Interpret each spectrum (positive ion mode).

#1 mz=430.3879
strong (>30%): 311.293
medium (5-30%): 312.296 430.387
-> Best ion formula, uncertain: C25H52NO4+. Estimated probability 0.80. Elutes at 9.6 min.
Peaks:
  311.293 = C20H39O2+ (loss of C5H13NO2)
  430.387 = precursor
Possible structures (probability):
  bis(2-hydroxyethyl)-methyl-(2-octadecanoyloxyethyl)azanium, CCCCCCCCCCCCCCCCCC(=O)OCC[N+](C)(CCO)CCO as [M]+: 23%
  2-(2-prop-2-enoxyethoxy)ethyl octadecanoate, C=CCOCCOCCOC(=O)CCCCCCCCCCCCCCCCC as [M+NH4]+: 7%
  none of these: 70%

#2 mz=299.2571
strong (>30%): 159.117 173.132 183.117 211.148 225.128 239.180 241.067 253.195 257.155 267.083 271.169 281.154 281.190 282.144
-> Ion formula C18H35O3+; adduct and structure open. This scan alone may not settle the call. Elutes at 10.1 min.

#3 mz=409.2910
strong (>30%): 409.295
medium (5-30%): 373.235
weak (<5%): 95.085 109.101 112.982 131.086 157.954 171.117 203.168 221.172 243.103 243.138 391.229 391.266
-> Low-mass fragments fit 109.101 C8H13+, 95.085 C7H11+. Elutes at 9.7 min.

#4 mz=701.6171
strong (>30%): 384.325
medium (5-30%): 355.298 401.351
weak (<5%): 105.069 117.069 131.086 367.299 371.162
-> Tentatively CCCCCCC(O)CCCCCCCCCCC(=O)NCc1cccc(CNC(=O)CCCCCCCCCCC(O)CCCCCC)c1 or a related isomer (C44H80N2O4, [M+H]+). Class: Fatty Acyls. Estimated probability 0.52. Elutes at 11.7 min.
Peaks:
  131.086 = C10H11+
  355.298 = C25H39O+
  384.325 = C26H42NO+
  401.351 = C26H45N2O+
Possible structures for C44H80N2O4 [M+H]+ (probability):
  CCCCCCC(O)CCCCCCCCCCC(=O)NCc1cccc(CNC(=O)CCCCCCCCCCC(O)CCCCCC)c1: 52%
  none of these: 48%

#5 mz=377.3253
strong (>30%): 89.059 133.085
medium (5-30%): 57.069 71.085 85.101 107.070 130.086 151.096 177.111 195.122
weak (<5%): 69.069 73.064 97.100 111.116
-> Tentatively 2-[2-[2-(2-tridecoxyethoxy)ethoxy]ethoxy]ethanol, CCCCCCCCCCCCCOCCOCCOCCOCCO or a related isomer (C21H44O5, [M+H]+). Class: Organooxygen compounds. Estimated probability 0.58. Elutes at 11.5 min.
Peaks:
  57.069 = C4H9+
  71.085 = C5H11+
  85.101 = C6H13+
  107.070 = C4H11O3+
  151.096 = C6H15O4+
  195.122 = C8H19O5+ (loss of C13H26)
Possible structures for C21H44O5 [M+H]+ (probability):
  2-[2-[2-(2-tridecoxyethoxy)ethoxy]ethoxy]ethanol, CCCCCCCCCCCCCOCCOCCOCCOCCO: 58%
  none of these: 42%

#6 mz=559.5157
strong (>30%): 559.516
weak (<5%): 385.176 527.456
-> Ion formula C34H68N2NaO2+; adduct and structure open. Another ion of the same compound would help confirm this. Elutes at 12.3 min.

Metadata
Source given for the study: environmental samples
Instrument: Q Exactive
Sample: setting: California Current Ecosystem, deep water (>500 m); material: deep seawater dissolved organic matter
Study: Refractory Dissolved Organic Matter Project - Lab
MassIVE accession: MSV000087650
